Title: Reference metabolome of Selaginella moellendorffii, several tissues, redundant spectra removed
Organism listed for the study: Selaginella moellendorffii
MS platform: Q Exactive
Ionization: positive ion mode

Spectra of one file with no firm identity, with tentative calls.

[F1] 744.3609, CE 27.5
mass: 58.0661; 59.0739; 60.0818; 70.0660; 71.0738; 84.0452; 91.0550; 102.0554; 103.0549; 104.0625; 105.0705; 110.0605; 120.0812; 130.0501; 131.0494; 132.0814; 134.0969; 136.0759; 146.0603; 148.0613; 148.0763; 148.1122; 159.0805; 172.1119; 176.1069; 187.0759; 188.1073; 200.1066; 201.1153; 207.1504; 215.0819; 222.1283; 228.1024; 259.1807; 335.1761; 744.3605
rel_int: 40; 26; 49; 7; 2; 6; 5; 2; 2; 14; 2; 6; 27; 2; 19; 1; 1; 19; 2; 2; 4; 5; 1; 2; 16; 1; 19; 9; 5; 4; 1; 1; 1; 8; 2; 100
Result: Tentative composition C40H50N5O9+. Class: Peptidomimetics. Estimated probability 0.79.
Fragment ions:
m/z 58.0661 C3H8N+
m/z 60.0818 C3H10N+
m/z 70.0660 C4H8N+
m/z 84.0452 C4H6NO+
m/z 91.0550 C7H7+
m/z 102.0554 C4H8NO2+
m/z 103.0549 C8H7+
m/z 104.0625 C8H8+•
m/z 110.0605 C6H8NO+
m/z 120.0812 C8H10N+
m/z 131.0494 C9H7O+
m/z 136.0759 C8H10NO+
m/z 146.0603 C9H8NO+
m/z 148.0763 C9H10NO+
m/z 148.1122 C10H14N+
m/z 176.1069 C11H14NO+
m/z 188.1073 C12H14NO+
m/z 200.1066 C13H14NO+
m/z 207.1504 C12H19N2O+
m/z 259.1807 C16H23N2O+
m/z 335.1761 C21H23N2O2+
m/z 744.3605 precursor

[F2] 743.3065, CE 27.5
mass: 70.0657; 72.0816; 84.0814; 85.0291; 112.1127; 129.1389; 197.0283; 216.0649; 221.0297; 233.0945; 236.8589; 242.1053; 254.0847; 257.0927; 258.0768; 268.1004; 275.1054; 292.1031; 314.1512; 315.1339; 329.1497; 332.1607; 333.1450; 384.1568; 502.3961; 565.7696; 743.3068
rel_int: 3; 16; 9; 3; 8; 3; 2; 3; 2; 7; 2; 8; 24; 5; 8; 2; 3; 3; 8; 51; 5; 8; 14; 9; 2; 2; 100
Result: Low-mass fragments fit 129.1389 C7H17N2+, 112.1127 C7H14N+, 85.0291 C4H5O2+, 84.0814 C5H10N+, 70.0657 C4H8N+. No confident formula. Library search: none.

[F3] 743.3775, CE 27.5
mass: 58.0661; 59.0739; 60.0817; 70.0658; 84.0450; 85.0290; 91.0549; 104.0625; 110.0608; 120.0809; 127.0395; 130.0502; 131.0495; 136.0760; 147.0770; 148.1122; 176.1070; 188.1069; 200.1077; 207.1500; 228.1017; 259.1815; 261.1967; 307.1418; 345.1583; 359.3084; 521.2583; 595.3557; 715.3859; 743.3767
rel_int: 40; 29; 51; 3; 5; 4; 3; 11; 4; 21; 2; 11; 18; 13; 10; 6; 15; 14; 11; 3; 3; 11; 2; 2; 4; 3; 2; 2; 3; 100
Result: Low-mass fragments fit 148.1122 C10H14N+, 147.0770 C5H11N2O3+, 136.0760 C8H10NO+, 130.0502 C5H8NO3+, 120.0809 C8H10N+, 110.0608 C6H8NO+, 91.0549 C7H7+, 85.0290 C4H5O2+, 84.0450 C4H6NO+, 70.0658 C4H8N+. No confident formula. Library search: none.
